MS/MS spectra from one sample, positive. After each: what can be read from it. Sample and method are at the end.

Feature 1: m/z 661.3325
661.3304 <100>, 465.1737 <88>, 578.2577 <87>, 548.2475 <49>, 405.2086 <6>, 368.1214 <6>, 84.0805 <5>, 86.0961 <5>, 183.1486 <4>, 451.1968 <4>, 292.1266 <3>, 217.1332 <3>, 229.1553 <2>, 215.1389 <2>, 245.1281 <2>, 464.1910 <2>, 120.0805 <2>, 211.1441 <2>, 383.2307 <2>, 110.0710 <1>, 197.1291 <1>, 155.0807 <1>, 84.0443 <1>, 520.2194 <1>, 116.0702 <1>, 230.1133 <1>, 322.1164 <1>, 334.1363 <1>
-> Tentative composition C33H46N6NaO7+. RT 5.1 min.
Annotated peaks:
- 84.0805: C5H10N+
- 86.0961: C5H12N+
- 183.1486: C10H19N2O+
- 465.1737: C22H26N4NaO6+
- 548.2475: C27H35N5NaO6+
- 578.2577: C28H37N5NaO7+ loss of C5H9N
- 661.3304: precursor

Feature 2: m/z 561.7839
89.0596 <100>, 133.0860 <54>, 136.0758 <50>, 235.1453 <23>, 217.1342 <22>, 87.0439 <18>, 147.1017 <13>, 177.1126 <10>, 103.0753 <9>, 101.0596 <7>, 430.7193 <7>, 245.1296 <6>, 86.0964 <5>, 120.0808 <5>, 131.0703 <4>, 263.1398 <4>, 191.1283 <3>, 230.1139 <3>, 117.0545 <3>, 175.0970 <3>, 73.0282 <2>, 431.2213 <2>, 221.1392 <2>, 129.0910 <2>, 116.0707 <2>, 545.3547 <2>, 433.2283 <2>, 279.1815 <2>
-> Fragments with one fitting formula: 147.1017 C7H15O3+, 136.0758 C8H10NO+, 103.0753 C5H11O2+, 101.0596 C5H9O2+, 89.0596 C4H9O2+, 87.0439 C4H7O2+, 86.0964 C5H12N+. RT 5.1 min.

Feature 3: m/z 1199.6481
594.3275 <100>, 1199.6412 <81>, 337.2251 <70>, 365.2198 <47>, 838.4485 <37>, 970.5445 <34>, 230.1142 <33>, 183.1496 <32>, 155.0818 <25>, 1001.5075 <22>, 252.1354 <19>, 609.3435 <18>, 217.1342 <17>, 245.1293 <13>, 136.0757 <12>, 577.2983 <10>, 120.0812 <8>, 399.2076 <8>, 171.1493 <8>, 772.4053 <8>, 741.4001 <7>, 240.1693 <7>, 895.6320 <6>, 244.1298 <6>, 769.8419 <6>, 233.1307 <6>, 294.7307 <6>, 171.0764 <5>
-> Fragments with one fitting formula: 171.1493 C9H19N2O+, 171.0764 C7H11N2O3+, 155.0818 C7H11N2O2+, 136.0757 C8H10NO+, 120.0812 C8H10N+. RT 5.2 min.

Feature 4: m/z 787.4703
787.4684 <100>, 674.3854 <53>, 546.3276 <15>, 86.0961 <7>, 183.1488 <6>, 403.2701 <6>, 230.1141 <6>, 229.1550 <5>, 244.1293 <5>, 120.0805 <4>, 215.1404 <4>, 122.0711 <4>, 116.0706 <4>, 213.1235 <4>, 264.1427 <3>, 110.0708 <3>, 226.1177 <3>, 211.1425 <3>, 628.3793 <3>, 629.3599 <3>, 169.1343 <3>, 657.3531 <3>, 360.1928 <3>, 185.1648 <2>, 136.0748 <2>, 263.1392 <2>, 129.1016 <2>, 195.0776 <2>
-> Tentative composition C37H64N8NaO9+. RT 5.2 min.
Annotated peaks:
- 86.0961: C5H12N+
- 110.0708: C5H8N3+
- 116.0706: C5H10NO2+
- 120.0805: C8H10N+
- 122.0711: C6H8N3+
- 169.1343: C9H17N2O+
- 183.1488: C10H19N2O+
- 185.1648: C10H21N2O+
- 213.1235: C10H17N2O3+
- 215.1404: C13H20NaO+
- 229.1550: C11H21N2O3+
- 263.1392: C14H19N2O3+
- 787.4684: precursor

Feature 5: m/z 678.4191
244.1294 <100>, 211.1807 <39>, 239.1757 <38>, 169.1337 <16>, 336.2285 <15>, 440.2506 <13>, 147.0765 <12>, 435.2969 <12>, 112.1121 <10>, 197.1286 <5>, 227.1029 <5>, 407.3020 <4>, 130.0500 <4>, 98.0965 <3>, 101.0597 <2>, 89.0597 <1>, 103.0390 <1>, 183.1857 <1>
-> Tentative composition C33H56N7O8+. RT 5.2 min.
Annotated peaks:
- 112.1121: C7H14N+
- 147.0765: C5H11N2O3+
- 169.1337: C9H17N2O+
- 197.1286: C10H17N2O2+
- 211.1807: C12H23N2O+
- 227.1029: C10H15N2O4+
- 239.1757: C13H23N2O2+
- 244.1294: C10H18N3O4+
- 336.2285: C18H30N3O3+
- 440.2506: C20H34N5O6+

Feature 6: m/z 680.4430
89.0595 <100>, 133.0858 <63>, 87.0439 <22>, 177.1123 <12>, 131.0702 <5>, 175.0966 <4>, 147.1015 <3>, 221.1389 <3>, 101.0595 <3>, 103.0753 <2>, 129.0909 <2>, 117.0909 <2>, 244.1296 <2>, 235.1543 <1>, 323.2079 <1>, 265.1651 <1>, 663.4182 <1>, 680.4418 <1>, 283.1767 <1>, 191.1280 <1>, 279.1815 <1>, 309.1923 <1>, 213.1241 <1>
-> Tentatively OCCOCCOCCOCCOCCOCCOCCCCOCCOCCOCCOCCOCCOCCOCCO or a related isomer (C30H62O15, [M+NH4]+). Class: Organooxygen compounds. RT 5.1 min.
Structure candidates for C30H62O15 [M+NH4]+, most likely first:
- 0.30 CCOCCOCCOCCOCCOCCOCCOCCOCCOCCOCCOCCOCCOCCOCCO
- 0.17 OCCOCCOCCOCCOCCOCCOCCCCOCCOCCOCCOCCOCCOCCOCCO
- 0.53 none of these
Annotated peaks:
- 87.0439: C4H7O2+
- 89.0595: C4H9O2+
- 131.0702: C6H11O3+
- 177.1123: C8H17O4+
- 680.4418: precursor

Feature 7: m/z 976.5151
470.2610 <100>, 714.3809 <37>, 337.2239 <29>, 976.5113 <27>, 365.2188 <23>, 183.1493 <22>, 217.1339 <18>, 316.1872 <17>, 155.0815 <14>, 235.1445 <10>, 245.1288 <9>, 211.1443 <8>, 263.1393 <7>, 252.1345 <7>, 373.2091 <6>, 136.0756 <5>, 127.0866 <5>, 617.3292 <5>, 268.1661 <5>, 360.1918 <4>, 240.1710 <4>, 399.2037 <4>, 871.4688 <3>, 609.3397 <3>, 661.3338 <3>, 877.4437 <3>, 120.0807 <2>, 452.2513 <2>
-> C49H70N9O12+; most likely C49H69N9O12 as [M+H]+. No structure assigned. RT 5.1 min.
Annotated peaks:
- 127.0866: C6H11N2O+
- 136.0756: C8H10NO+
- 155.0815: C7H11N2O2+
- 183.1493: C10H19N2O+
- 211.1443: C11H19N2O2+
- 217.1339: C13H17N2O+
- 235.1445: C13H19N2O2+
- 240.1710: C12H22N3O2+
- 245.1288: C14H17N2O2+
- 252.1345: C12H18N3O3+
- 263.1393: C14H19N2O3+
- 268.1661: C13H22N3O3+
- 337.2239: C17H29N4O3+
- 976.5113: precursor

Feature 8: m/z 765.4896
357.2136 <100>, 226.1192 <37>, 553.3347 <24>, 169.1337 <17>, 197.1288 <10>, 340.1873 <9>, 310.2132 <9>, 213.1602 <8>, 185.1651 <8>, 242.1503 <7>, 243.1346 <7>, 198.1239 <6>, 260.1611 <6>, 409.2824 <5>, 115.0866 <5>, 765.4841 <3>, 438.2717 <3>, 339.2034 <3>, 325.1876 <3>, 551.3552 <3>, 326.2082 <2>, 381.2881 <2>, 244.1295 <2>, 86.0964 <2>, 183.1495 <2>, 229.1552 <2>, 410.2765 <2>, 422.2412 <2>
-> C37H65N8O9+; most likely C37H64N8O9 as [M+H]+. No structure assigned. RT 5.2 min.
Annotated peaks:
- 115.0866: C5H11N2O+
- 169.1337: C9H17N2O+
- 185.1651: C10H21N2O+
- 197.1288: C10H17N2O2+
- 198.1239: C9H16N3O2+
- 213.1602: C11H21N2O2+
- 226.1192: C10H16N3O3+
- 242.1503: C11H20N3O3+
- 310.2132: C16H28N3O3+
- 553.3347: C26H45N6O7+
- 765.4841: precursor

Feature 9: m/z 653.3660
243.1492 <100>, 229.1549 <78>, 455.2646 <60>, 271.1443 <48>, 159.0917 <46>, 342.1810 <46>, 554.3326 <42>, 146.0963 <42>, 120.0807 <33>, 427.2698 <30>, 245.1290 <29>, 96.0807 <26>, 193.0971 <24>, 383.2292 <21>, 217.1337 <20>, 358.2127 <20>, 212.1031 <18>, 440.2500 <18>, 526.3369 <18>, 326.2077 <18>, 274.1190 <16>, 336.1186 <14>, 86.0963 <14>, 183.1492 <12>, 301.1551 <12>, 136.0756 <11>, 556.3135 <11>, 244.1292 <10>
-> Fragments with one fitting formula: 159.0917 C10H11N2+, 146.0963 C10H12N+, 136.0756 C8H10NO+, 120.0807 C8H10N+, 96.0807 C6H10N+, 86.0963 C5H12N+. RT 5.2 min.

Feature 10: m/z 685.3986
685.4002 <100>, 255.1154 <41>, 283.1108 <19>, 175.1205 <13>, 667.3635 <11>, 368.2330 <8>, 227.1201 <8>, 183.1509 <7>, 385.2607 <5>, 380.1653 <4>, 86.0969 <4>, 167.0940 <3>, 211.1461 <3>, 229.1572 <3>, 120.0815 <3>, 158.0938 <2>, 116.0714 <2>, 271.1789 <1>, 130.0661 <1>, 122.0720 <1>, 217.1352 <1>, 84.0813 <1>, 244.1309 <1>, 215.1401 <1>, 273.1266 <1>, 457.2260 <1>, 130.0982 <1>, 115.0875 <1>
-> Tentatively OCCOCCOCCOCCOCCOCCOCCCCOCCOCCOCCOCCOCCOCCOCCO or a related isomer (C30H62O15, [M+Na]+). Class: Organooxygen compounds. This ion alone may not settle the call. RT 5.2 min.
Annotated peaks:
- 283.1108: C21H15O+
- 685.4002: precursor

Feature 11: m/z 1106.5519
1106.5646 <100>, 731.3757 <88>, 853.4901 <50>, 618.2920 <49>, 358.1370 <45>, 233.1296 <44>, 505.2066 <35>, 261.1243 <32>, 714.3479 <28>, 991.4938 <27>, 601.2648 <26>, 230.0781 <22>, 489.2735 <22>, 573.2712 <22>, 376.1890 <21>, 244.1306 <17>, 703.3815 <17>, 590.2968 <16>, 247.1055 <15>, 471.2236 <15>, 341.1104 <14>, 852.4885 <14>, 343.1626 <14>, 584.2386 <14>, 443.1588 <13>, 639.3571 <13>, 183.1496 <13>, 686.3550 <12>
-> C53H76N11O15+; most likely C53H75N11O15 as [M+H]+. No structure assigned. RT 5.2 min.
Annotated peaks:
- 183.1496: C10H19N2O+
- 233.1296: C13H17N2O2+
- 244.1306: C11H14N7+
- 247.1055: C9H11N8O+
- 261.1243: C14H17N2O3+
- 1106.5646: precursor

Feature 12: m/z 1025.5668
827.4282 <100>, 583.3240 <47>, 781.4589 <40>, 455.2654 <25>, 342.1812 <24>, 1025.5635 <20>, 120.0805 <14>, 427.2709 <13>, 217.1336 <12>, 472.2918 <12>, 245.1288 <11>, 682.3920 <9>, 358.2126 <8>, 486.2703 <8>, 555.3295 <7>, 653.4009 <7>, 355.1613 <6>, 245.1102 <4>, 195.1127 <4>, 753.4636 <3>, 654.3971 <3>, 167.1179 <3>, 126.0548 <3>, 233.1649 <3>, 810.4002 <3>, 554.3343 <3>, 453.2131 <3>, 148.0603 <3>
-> Tentative composition C50H77N10O13+. RT 5.1 min.
Annotated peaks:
- 120.0805: C8H10N+
- 217.1336: C13H17N2O+
- 245.1288: C14H17N2O2+
- 342.1812: C19H24N3O3+
- 358.2126: C20H28N3O3+
- 1025.5635: precursor

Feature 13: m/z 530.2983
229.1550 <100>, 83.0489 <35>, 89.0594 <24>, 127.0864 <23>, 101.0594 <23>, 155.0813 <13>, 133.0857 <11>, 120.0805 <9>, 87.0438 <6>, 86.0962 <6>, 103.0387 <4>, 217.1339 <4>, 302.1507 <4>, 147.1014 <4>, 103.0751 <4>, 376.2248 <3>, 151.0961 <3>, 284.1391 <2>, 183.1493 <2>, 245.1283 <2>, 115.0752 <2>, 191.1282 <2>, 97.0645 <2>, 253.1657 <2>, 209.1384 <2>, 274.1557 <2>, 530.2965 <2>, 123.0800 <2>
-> Tentatively CCC(C)C(NC(=O)C1CCCN1C(=O)C(Cc1ccccc1)NC(=O)C1CCCN1C(=O)CN)C(=O)O or a related isomer (C27H39N5O6, [M+H]+). RT 5.2 min.
Annotated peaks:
- 83.0489: C5H7O+
- 86.0962: C5H12N+
- 87.0438: C4H7O2+
- 101.0594: C5H9O2+
- 103.0387: C4H7O3+
- 120.0805: C8H10N+
- 127.0864: C6H11N2O+
- 155.0813: C7H11N2O2+
- 217.1339: C13H17N2O+
- 229.1550: C11H21N2O3+
- 530.2965: precursor

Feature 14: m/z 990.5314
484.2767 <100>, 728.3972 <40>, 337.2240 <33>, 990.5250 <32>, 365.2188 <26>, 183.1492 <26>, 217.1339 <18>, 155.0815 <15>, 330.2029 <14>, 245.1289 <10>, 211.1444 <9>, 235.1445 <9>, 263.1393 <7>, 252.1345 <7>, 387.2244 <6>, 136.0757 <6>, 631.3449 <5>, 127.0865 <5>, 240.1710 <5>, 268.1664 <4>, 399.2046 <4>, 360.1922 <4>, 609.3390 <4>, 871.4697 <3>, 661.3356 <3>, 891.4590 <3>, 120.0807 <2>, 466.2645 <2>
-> C50H72N9O12+; most likely C50H71N9O12 as [M+H]+. No structure assigned. RT 5.2 min.
Annotated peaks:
- 127.0865: C6H11N2O+
- 136.0757: C8H10NO+
- 155.0815: C7H11N2O2+
- 183.1492: C10H19N2O+
- 211.1444: C11H19N2O2+
- 217.1339: C13H17N2O+
- 235.1445: C13H19N2O2+
- 240.1710: C12H22N3O2+
- 245.1289: C14H17N2O2+
- 252.1345: C12H18N3O3+
- 263.1393: C14H19N2O3+
- 268.1664: C13H22N3O3+
- 337.2240: C17H29N4O3+
- 990.5250: precursor

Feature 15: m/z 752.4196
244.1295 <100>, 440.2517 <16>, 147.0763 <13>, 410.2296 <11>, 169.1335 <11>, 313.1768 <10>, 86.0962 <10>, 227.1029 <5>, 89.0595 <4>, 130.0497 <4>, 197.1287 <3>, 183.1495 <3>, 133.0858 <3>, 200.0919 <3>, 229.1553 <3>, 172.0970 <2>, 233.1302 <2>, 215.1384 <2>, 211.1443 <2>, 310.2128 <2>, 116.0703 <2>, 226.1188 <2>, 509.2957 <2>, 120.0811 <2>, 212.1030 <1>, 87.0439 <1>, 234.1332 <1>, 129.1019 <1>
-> Fragments with one fitting formula: 169.1335 C9H17N2O+, 147.0763 C5H11N2O3+, 86.0962 C5H12N+. RT 5.2 min.

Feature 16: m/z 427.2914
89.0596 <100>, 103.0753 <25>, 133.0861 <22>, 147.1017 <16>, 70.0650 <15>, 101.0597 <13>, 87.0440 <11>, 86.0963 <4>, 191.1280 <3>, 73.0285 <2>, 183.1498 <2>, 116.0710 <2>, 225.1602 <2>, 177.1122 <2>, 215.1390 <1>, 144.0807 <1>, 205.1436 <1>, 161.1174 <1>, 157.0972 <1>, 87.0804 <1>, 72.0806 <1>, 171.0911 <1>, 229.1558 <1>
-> Formula candidates: C21H39N4O5+ 0.17. Fragments with one fitting formula: 147.1017 C7H15O3+, 103.0753 C5H11O2+, 101.0597 C5H9O2+, 89.0596 C4H9O2+, 87.0440 C4H7O2+, 70.0650 C4H8N+. RT 5.2 min.

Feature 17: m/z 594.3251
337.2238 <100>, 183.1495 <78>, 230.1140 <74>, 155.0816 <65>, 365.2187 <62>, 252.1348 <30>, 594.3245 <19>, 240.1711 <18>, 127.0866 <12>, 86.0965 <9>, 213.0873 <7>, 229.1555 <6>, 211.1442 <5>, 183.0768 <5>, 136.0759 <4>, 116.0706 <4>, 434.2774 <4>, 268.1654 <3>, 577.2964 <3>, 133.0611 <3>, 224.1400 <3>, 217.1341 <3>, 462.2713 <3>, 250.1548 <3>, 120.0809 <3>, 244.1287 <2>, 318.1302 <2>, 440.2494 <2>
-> Tentatively CCC(C)C(NC(=O)C1CCCN1C(=O)CNC(=O)C1CCCN1)C(=O)N1CCCC1C(=O)NC(CC(N)=O)C(=O)O or a related isomer (C27H43N7O8, [M+H]+). RT 5.1 min.
Structure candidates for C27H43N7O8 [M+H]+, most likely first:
- 0.40 CCC(C)C(NC(=O)C1CCCN1C(=O)CNC(=O)C1CCCN1)C(=O)N1CCCC1C(=O)NC(CC(N)=O)C(=O)O
- 0.04 CC(C)CC(NC(=O)C1CCCN1C(=O)CNC(=O)C1CCCN1)C(=O)N1CCCC1C(=O)NC(CC(N)=O)C(=O)O (in silico)
- 0.56 none of these
Annotated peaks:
- 86.0965: C5H12N+
- 127.0866: C6H11N2O+
- 136.0759: C8H10NO+
- 155.0816: C7H11N2O2+
- 183.0768: C8H11N2O3+
- 183.1495: C10H19N2O+
- 211.1442: C11H19N2O2+
- 213.0873: C9H13N2O4+
- 229.1555: C11H21N2O3+
- 240.1711: C12H22N3O2+
- 252.1348: C12H18N3O3+
- 337.2238: C17H29N4O3+
- 594.3245: precursor

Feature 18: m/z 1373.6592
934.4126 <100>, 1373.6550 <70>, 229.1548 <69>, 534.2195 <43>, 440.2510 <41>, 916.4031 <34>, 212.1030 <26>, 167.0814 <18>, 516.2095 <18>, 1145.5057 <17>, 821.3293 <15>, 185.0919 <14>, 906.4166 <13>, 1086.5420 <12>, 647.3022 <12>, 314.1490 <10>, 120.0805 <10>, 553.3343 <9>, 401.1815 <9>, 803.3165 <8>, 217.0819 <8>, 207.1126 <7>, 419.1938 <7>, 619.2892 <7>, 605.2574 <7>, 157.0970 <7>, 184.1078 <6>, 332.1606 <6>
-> Fragments with one fitting formula: 167.0814 C8H11N2O2+, 157.0970 C7H13N2O2+, 120.0805 C8H10N+. RT 5.1 min.

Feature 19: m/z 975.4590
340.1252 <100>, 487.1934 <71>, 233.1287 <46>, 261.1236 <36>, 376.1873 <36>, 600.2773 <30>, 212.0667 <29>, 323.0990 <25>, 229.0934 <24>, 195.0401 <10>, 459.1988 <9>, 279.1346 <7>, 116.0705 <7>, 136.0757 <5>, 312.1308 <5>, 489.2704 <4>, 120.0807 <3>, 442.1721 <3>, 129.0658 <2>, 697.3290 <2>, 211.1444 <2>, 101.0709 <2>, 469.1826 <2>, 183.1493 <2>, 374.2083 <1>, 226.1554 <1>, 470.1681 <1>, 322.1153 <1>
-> Tentative composition C47H63N10O13+. RT 5.2 min.
Annotated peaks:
- 116.0705: C5H10NO2+
- 136.0757: C8H10NO+
- 195.0401: C8H7N2O4+
- 212.0667: C8H10N3O4+
- 229.0934: C8H13N4O4+
- 233.1287: C13H17N2O2+
- 261.1236: C14H17N2O3+

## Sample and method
Sample origin: Escherichia coli
MS platform: Orbitrap ID-X
Preparation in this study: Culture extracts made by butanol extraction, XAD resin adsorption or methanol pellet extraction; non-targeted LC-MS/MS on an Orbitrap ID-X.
Sample: extract: XAD resin; method: Orbitrap ID-X LC-MS/MS
Dataset: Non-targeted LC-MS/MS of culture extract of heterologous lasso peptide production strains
